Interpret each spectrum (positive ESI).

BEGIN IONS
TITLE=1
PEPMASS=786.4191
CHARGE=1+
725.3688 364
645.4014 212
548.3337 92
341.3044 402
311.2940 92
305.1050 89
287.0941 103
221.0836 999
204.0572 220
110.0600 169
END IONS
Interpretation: Mass differences fit C2H8NO4P to 645.4014. By mass alone: 110.0600 C6H8NO+. RT = 26.8 min

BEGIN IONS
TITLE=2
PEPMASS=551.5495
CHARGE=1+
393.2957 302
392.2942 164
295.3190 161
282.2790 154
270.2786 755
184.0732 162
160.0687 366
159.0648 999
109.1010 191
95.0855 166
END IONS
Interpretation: Tentative composition C35H71N2O2+. A better scan would help confirm this. RT = 25.7 min

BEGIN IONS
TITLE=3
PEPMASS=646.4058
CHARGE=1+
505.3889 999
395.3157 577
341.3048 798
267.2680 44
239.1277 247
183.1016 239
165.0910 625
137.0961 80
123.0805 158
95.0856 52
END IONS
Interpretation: Tentative composition C33H61NO9P+. RT = 25.6 min.
Peak assignments: 95.0856: C7H11+ | 123.0805: C8H11O+ | 137.0961: C9H13O+ | 165.0910: C10H13O2+ | 183.1016: C10H15O3+ | 239.1277: C13H19O4+ | 267.2680: C18H35O+ | 341.3048: C21H41O3+ | 395.3157: C24H43O4+ | 505.3889: C31H53O5+

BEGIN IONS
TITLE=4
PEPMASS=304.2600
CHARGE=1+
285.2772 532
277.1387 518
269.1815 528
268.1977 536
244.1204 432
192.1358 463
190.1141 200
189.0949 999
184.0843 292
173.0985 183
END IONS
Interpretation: The ion is C18H35NNaO+. This ion alone may not settle the call. RT = 25.4 min

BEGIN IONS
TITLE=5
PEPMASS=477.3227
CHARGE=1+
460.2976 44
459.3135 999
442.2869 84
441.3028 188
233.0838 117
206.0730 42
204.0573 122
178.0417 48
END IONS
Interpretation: Mass differences fit H2O to 459.3135, 2 H2O to 441.3028. Candidate ion formulas, none certain: C28H46ClN2O2+ (100% of fragment height); C26H45N4O2S+ (96% of fragment height); C29H41N4O2+ (96% of fragment height). If right, neutral C28H45ClN2O2, [M+H]+. If C28H46ClN2O2+: peaks explained: 460.2976 C28H43ClNO2+, 459.3135 C28H44ClN2O+, 442.2869 C28H41ClNO+, 441.3028 C28H42ClN2+, 233.0838 C13H14ClN2+, 206.0730 C12H13ClN+, 204.0573 C12H11ClN+, 178.0417 C10H9ClN+. RT = 26.6 min

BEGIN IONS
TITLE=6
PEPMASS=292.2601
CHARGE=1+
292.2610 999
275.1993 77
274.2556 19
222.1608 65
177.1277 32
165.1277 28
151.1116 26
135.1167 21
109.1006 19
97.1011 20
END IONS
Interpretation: By mass alone: 97.1011 C7H13+. RT = 25.5 min

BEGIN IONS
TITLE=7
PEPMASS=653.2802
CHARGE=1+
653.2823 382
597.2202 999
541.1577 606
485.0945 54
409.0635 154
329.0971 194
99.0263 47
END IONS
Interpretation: Mass differences fit C4H8 to 597.2202. Candidate ion formulas, none certain: C36H42N2NaO8+ (95% of fragment height). RT = 26.9 min

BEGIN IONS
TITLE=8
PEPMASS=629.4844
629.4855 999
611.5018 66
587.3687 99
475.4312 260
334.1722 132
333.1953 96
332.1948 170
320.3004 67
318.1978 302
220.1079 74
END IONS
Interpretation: C36H66N2NaO5+; most likely C36H66N2O5 as [M+Na]+. No structure assigned. A better scan would help confirm this. RT = 24.7 min.
Peak assignments: 318.1978: C23H26O+• | 332.1948: C18H29NaO4+• | 475.4312: C35H55+ | 629.4855: C36H66N2NaO5+ (precursor)

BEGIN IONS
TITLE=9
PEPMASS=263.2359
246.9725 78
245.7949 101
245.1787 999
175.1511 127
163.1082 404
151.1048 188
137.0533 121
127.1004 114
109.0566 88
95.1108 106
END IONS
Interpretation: The ion is C18H31O+. A better scan would help confirm this. Much of the strong signal is not assigned to this ion. RT = 25.0 min

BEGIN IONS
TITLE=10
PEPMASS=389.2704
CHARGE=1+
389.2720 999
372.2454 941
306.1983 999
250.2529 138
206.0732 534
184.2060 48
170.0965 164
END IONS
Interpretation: Mass differences fit NH3 to 372.2454. By mass alone: 170.0965 C12H12N+. Candidate ion formulas, none certain: C24H38ClN2+ (100% of fragment height). RT = 27.1 min

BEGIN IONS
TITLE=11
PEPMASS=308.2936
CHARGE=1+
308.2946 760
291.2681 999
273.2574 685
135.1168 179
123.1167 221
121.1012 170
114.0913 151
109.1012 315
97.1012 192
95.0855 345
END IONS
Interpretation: Probably FA 20:2 amide, C20H37NO, as [M+H]+. RT = 25.1 min.
Peak assignments: 95.0855: C7H11+ | 97.1012: C7H13+ | 109.1012: C8H13+ | 114.0913: C6H12NO+ | 121.1012: C9H13+ | 123.1167: C9H15+ | 135.1168: C10H15+ | 273.2574: C20H33+ (loss of H2O + NH3) | 291.2681: C20H35O+ (loss of NH3) | 308.2946: C20H38NO+ (precursor)

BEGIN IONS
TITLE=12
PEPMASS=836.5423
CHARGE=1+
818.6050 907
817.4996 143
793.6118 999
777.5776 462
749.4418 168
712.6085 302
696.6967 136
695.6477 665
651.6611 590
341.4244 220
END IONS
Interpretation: The ion is C46H79NO10P+. A better scan would help confirm this. Much of the strong signal is not assigned to this ion. RT = 26.6 min

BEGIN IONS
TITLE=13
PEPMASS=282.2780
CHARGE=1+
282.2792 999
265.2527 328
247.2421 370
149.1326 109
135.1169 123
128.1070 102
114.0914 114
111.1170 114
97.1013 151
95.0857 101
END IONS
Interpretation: A weak lead: FA 18:1 amide, C18H35NO, [M+H]+. RT = 25.0 min.
Peak assignments: 95.0857: C7H11+ | 97.1013: C7H13+ | 111.1170: C8H15+ | 114.0914: C6H12NO+ | 128.1070: C7H14NO+ | 135.1169: C10H15+ | 149.1326: C11H17+ | 247.2421: C18H31+ (loss of H2O + NH3) | 265.2527: C18H33O+ (loss of NH3) | 282.2792: C18H36NO+ (precursor)

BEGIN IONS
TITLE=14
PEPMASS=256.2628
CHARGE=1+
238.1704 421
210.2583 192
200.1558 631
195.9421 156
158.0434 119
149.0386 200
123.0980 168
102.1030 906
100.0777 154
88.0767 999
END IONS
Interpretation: Tentative composition C16H34NO+. RT = 25.5 min

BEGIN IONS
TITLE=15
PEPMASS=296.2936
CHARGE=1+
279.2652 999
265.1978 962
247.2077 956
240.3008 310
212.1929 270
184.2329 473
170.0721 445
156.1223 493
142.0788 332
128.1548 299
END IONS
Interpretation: Tentative composition C19H38NO+. Much of the strong signal is not assigned to this ion. RT = 25.0 min

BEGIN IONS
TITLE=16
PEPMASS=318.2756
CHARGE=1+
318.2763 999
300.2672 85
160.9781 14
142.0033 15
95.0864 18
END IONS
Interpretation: Tentative composition C19H37NNaO+. RT = 26.7 min.
Peak assignments: 95.0864: C7H11+ | 300.2672: C19H35NNa+ (loss of H2O) | 318.2763: C19H37NNaO+ (precursor)
Ranked candidates for C19H37NO [M+Na]+: N-(14-methylpentadecyl)prop-2-enamide, C=CC(=O)NCCCCCCCCCCCCCC(C)C: 25% | N-hexadecylprop-2-enamide, C=CC(=O)NCCCCCCCCCCCCCCCC: 10% | not listed: 65%

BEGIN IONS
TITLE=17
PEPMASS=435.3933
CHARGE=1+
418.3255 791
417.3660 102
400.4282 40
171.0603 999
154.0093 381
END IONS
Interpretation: Tentative composition C27H51N2O2+. A better scan would help confirm this. Much of the strong signal is not assigned to this ion. RT = 25.2 min

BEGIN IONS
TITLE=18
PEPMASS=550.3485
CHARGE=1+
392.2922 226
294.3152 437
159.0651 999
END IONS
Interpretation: Tentatively CCCCCCCCCCCCC=COCC(COP(=O)(O)OCCNC(=O)CCCCC)OC(C)=O or a related isomer (C27H52NO8P, [M+H]+). RT = 24.7 min.
Peak assignments: 159.0651: C7H11O4+ | 294.3152: C20H40N+ | 392.2922: C20H43NO4P+

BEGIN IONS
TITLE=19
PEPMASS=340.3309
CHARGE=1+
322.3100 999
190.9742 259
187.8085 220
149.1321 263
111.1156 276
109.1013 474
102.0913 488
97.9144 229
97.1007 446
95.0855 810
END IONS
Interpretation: Tentative composition C20H42N3O+. A better scan would help confirm this. RT = 24.9 min.
Peak assignments: 95.0855: C7H11+ | 97.1007: C7H13+ | 102.0913: C5H12NO+ | 109.1013: C8H13+ | 149.1321: C11H17+

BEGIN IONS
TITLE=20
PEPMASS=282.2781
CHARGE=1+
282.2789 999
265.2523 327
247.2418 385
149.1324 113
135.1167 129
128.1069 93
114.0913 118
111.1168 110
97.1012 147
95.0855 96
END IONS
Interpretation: A weak lead: FA 18:1 amide, C18H35NO, [M+H]+. RT = 27.0 min.
Peak assignments: 95.0855: C7H11+ | 97.1012: C7H13+ | 111.1168: C8H15+ | 114.0913: C6H12NO+ | 128.1069: C7H14NO+ | 135.1167: C10H15+ | 149.1324: C11H17+ | 247.2418: C18H31+ (loss of H2O + NH3) | 265.2523: C18H33O+ (loss of NH3) | 282.2789: C18H36NO+ (precursor)

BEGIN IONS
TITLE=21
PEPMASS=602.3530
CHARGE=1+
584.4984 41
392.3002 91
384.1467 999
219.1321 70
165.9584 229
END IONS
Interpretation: The ion is C34H49N3NaO5+. A better scan would help confirm this. RT = 24.8 min

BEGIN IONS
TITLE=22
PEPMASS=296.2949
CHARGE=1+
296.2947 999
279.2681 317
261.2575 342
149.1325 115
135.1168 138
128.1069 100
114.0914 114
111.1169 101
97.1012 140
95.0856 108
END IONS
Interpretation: Tentative composition C19H38NO+. RT = 26.2 min.
Peak assignments: 95.0856: C7H11+ | 97.1012: C7H13+ | 111.1169: C8H15+ | 114.0914: C6H12NO+ | 128.1069: C7H14NO+ | 135.1168: C10H15+ | 149.1325: C11H17+ | 261.2575: C19H33+ (loss of H2O + NH3) | 279.2681: C19H35O+ (loss of NH3) | 296.2947: C19H38NO+ (precursor)

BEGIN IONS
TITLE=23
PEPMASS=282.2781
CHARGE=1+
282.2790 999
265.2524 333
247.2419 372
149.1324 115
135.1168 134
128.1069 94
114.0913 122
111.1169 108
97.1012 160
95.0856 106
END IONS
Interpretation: A weak lead: FA 18:1 amide, C18H35NO, [M+H]+. RT = 26.0 min.
Peak assignments: 95.0856: C7H11+ | 97.1012: C7H13+ | 111.1169: C8H15+ | 114.0913: C6H12NO+ | 128.1069: C7H14NO+ | 135.1168: C10H15+ | 149.1324: C11H17+ | 247.2419: C18H31+ (loss of H2O + NH3) | 265.2524: C18H33O+ (loss of NH3) | 282.2790: C18H36NO+ (precursor)

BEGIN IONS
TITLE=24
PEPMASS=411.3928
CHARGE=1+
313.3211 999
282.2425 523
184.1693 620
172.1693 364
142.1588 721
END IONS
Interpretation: C25H51N2O2+; most likely C25H50N2O2 as [M+H]+. No structure assigned. RT = 26.3 min.
Peak assignments: 142.1588: C9H20N+ | 172.1693: C10H22NO+ | 184.1693: C11H22NO+ | 282.2425: C17H32NO2+ | 313.3211: C19H41N2O+ (loss of C6H10O)

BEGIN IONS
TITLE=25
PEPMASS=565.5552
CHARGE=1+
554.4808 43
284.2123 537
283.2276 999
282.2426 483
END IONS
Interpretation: Tentative composition C36H71N2O2+. The selected precursor is its M+2 isotope peak. RT = 24.8 min

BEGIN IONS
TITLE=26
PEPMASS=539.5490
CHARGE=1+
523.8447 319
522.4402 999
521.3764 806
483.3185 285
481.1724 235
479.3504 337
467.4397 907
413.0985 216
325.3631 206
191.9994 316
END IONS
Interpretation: Tentative composition C34H71N2O2+. A better scan would help confirm this. RT = 25.6 min

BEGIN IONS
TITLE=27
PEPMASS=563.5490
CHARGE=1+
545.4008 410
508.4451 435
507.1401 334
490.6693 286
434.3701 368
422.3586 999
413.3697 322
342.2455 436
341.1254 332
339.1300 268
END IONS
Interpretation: Tentative composition C36H71N2O2+. This ion alone may not settle the call. RT = 25.8 min

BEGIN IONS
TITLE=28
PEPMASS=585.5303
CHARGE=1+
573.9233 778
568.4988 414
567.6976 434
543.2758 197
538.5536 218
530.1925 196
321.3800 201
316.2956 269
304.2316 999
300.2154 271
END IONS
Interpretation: The ion is C36H70N2NaO2+. This ion alone may not settle the call. Much of the strong signal is not assigned to this ion. RT = 24.8 min

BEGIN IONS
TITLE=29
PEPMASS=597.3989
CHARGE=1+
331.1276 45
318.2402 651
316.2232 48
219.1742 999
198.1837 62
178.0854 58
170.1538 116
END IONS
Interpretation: Tentatively Cn1c(=O)n(Cc2cc(C(C)(C)C)c(O)c(C(C)(C)C)c2)c(=O)n(Cc2cc(C(C)(C)C)c(O)c(C(C)(C)C)c2)c1=O (C34H49N3O5, [M+NH4]+). This ion alone may not settle the call. RT = 25.3 min.
Peak assignments: 170.1538: C10H20NO+ | 178.0854: C10H12NO2+ | 219.1742: C15H23O+ | 316.2232: C15H30N3O4+ | 331.1276: C17H19N2O5+

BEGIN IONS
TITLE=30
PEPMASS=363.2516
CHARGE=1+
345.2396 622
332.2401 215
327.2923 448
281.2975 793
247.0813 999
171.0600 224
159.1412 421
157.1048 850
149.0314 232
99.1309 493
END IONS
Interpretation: Tentative composition C22H35O4+. Much of the strong signal is not assigned to this ion. RT = 26.1 min

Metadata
Organism: Mus musculus
Acquired on: LTQ Orbitrap Velos
Sample: strain: C57BL/6J; treatment: West Nile virus E218A mutant; method: LC-MS/MS lipidomics, positive mode, C18 150 mm; material: brain cortex; time: 6 days; extract: MPLEx chloroform/methanol, lipid phase
Title: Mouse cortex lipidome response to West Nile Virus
